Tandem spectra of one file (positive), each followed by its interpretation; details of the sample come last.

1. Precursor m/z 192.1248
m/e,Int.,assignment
192.1247,100,C9H14N5+ precursor
135.1170,96,
151.0979,59,C7H11N4+
149.0823,46,C7H9N4+
109.0762,44,C6H9N2+
110.0713,42,C5H8N3+
112.0869,40,C5H10N3+
124.0871,37,C6H10N3+
119.0492,37,
150.1025,32,C8H12N3+
175.0981,31,C9H11N4+
135.0443,26,
136.0873,26,C7H10N3+
111.0918,23,C6H11N2+
83.0604,18,C4H7N2+
95.0855,18,
153.1136,17,C7H13N4+
134.0716,17,C7H8N3+
107.0856,16,
125.0825,15,C5H9N4+
70.0653,15,C4H8N+
81.0448,14,C4H5N2+
58.0656,14,C3H8N+
97.0760,14,C5H9N2+
109.1012,13,
111.0792,13,
93.0699,13,
133.1013,13,
Assignment: Tentative composition C9H14N5+. RT 427 s.

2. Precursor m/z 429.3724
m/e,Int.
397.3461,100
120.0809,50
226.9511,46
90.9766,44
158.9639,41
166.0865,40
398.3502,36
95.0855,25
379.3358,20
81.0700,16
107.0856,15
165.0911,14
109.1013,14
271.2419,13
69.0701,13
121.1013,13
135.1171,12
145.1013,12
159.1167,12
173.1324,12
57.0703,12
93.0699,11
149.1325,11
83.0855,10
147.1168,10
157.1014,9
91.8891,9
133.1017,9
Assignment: Precursor loses CH4O to 397.3461. Fragments with one fitting formula: 173.1324 C13H17+, 166.0865 C9H12NO2+, 165.0911 C10H13O2+, 159.1167 C12H15+, 157.1014 C12H13+, 149.1325 C11H17+, 147.1168 C11H15+, 145.1013 C11H13+, 135.1171 C10H15+, 133.1017 C10H13+, 121.1013 C9H13+, 120.0809 C8H10N+, 109.1013 C8H13+, 107.0856 C8H11+, 95.0855 C7H11+, 93.0699 C7H9+, 83.0855 C6H11+, 81.0700 C6H9+, 69.0701 C5H9+, 57.0703 C4H9+. No confident formula. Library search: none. RT 421 s.

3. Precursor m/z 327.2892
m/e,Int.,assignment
90.9766,100,
81.0700,87,C6H9+
71.0858,72,C5H11+
57.0703,72,C4H9+
141.1277,63,C9H17O+
83.0856,58,C6H11+
69.0701,55,C5H9+
299.2581,55,C18H35O3+
97.1012,54,C7H13+
123.1170,48,C9H15+
109.1013,44,C8H13+
95.0855,35,C7H11+
67.0546,33,C5H7+
245.2265,31,C18H29+
107.0856,30,C8H11+
111.1169,28,C8H15+
285.2982,25,
55.0546,21,C4H7+
288.1545,19,
121.1014,19,C9H13+
147.1169,19,C11H15+
133.1014,18,C10H13+
119.0857,18,C9H11+
263.2371,18,C18H31O+
158.9640,15,
253.2526,13,C17H33O+
161.1323,13,C12H17+
300.2612,12,
Assignment: Ion formula C20H39O3+; adduct and structure open. Likely class: Fatty Acyls. RT 424 s.

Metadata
Organism or sample type: Homo sapiens
Acquired on: Q Exactive
Method: positive mode, Q Exactive
Clinical group: schizophrenia
Material: stool
Project: Schizophrenia and aging study
